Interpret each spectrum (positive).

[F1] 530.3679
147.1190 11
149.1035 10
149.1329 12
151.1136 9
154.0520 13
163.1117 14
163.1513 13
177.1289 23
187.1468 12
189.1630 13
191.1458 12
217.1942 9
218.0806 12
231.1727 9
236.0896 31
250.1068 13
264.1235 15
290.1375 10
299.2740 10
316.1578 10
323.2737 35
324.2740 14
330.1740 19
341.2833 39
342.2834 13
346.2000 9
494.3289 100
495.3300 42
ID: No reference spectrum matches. No confident formula. Low-mass fragments fit 149.1329 C11H17+. RT = 7.4 min

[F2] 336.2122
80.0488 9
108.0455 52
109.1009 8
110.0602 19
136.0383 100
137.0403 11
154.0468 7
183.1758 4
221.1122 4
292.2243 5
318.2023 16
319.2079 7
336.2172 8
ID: Tentatively 5-(dodecanoylamino)-2-hydroxybenzoic acid, CCCCCCCCCCCC(=O)Nc1ccc(O)c(C(=O)O)c1 or a related isomer (C19H29NO4, [M+H]+). Estimated probability 0.61. RT = 7.3 min.
Ranked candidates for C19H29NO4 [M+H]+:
- 5-(dodecanoylamino)-2-hydroxybenzoic acid, CCCCCCCCCCCC(=O)Nc1ccc(O)c(C(=O)O)c1 61%
- other 39%

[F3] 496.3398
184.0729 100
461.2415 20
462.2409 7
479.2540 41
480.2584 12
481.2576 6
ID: Ion formula probably C24H51NO7P+. Likely class: Glycerophospholipids. Estimated probability 0.80. RT = 6.6 min

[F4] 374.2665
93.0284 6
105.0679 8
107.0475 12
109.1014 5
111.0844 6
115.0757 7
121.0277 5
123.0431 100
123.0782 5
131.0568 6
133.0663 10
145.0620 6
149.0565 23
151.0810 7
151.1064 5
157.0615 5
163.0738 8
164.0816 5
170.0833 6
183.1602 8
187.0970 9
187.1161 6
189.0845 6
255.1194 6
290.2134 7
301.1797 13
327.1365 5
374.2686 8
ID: Fragment formulas: 301.1797 C19H25O3+, 123.0431 C7H7O2+, 107.0475 C7H7O+. Ion formula probably C23H36NO3+. Estimated probability 0.57. RT = 6.8 min

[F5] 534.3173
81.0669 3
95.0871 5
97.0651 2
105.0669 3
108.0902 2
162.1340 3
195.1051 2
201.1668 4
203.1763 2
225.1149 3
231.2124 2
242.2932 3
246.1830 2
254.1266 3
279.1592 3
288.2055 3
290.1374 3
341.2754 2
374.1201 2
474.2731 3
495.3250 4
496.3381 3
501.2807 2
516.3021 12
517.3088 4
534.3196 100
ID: Likely formula C31H45NO5 ([M+Na]+, ion C31H45NNaO5+). Likely class: Steroids and steroid derivatives. This ion alone may not settle the call. Estimated probability 0.87. RT = 7.4 min

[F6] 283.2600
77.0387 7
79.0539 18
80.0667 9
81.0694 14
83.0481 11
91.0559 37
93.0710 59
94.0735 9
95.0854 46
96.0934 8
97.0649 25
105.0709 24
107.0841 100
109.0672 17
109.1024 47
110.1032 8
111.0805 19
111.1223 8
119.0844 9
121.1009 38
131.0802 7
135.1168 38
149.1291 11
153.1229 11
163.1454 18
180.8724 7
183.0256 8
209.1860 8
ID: Likely formula C18H34O2 ([M+H]+, ion C18H35O2+). Estimated probability 0.83. RT = 7.5 min

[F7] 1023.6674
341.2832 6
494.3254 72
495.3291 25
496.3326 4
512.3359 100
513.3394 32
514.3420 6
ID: Ion formula probably C62H91N2O10+. Likely class: Steroids and steroid derivatives. Estimated probability 0.90. RT = 7.4 min

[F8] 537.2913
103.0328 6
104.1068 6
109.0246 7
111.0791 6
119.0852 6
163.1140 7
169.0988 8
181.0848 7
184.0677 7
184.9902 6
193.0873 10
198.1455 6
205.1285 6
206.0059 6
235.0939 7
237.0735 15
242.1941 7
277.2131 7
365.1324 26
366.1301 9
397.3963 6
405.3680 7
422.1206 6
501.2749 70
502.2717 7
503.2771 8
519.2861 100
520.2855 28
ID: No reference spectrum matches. No confident formula. Low-mass fragments fit 119.0852 C9H11+, 104.1068 C5H14NO+. RT = 7.1 min

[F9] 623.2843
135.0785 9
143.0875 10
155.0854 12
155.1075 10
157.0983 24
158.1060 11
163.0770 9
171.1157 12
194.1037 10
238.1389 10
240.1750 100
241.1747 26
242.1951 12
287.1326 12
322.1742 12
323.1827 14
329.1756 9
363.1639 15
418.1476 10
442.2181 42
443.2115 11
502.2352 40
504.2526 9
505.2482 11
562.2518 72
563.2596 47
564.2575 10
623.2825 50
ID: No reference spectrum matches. No confident formula. Precursor loses C2H4O2 to 563.2596. Low-mass fragments fit 155.0854 C12H11+. RT = 6.1 min

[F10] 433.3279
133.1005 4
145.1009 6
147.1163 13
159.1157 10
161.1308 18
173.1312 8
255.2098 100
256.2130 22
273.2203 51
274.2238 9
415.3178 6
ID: Main product ions: 273.2203 C19H29O+, 255.2098 C19H27+. Tentatively Barbourgenin, CC1C2C(CC3C4CCC5CC(O)CCC5(C)C4CCC32C)OC12CCC(CO)CO2 or a related isomer (C27H44O4, [M+H]+). Estimated probability 0.50. RT = 7.3 min

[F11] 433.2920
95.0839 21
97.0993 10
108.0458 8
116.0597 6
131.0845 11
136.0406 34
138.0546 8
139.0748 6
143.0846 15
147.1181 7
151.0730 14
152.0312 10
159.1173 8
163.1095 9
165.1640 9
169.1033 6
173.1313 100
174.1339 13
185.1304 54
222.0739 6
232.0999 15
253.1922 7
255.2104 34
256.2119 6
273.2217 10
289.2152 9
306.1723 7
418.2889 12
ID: Ion formula probably C26H41O5+. Estimated probability 0.80. RT = 7.5 min

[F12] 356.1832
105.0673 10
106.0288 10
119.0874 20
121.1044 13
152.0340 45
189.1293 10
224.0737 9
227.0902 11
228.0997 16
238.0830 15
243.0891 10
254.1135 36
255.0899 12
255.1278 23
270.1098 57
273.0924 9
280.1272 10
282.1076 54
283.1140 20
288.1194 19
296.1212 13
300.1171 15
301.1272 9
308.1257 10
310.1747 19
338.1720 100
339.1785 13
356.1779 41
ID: Ion formula probably C21H26NO4+. Estimated probability 0.84. RT = 7.6 min

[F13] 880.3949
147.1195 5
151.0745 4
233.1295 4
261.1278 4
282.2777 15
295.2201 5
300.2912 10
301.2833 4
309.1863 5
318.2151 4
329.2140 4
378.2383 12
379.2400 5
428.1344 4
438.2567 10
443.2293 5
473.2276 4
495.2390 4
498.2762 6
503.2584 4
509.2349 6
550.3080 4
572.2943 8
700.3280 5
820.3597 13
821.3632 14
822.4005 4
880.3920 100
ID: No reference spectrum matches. No confident formula. Precursor loses C6H12O6 to 700.3280. RT = 6.6 min

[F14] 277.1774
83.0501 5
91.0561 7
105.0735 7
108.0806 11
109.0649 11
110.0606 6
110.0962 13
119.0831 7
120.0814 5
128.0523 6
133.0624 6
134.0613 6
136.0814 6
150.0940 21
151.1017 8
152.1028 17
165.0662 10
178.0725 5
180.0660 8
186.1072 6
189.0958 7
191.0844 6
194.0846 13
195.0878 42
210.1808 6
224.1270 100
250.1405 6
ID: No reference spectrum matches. No confident formula. Low-mass fragments fit 110.0962 C7H12N+, 83.0501 C5H7O+. RT = 6.7 min

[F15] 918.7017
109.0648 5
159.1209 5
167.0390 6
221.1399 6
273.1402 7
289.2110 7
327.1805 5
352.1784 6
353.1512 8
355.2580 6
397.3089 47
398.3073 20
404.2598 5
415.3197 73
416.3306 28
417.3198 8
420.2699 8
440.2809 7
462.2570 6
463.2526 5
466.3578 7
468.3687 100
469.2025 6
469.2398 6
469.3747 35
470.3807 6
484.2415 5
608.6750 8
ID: Likely formula C27H46O5 ([2M+NH4]+, ion C54H96NO10+). This ion alone may not settle the call. Estimated probability 0.73. RT = 6.4 min

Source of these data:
Mass spectrometer: maXis
Study design: Fecal sample LC-MS/MS data from patients with varying inflammatory bowel disease severity.
Run type: blank
Study: IBD Severity
Repository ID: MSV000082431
